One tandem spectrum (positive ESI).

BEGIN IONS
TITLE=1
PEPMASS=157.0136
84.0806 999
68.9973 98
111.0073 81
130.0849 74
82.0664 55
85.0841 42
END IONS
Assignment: By mass alone: 111.0073 C5H3O3+. It comes off at 23 s.

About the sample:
Source given for the study: food metagenome
Acquired on: maXis
Method: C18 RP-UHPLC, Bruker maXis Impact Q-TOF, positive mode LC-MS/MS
Extract: ethanol
Material: food and beverage
Project: Global Foodomics dataset 3500
Tags: food
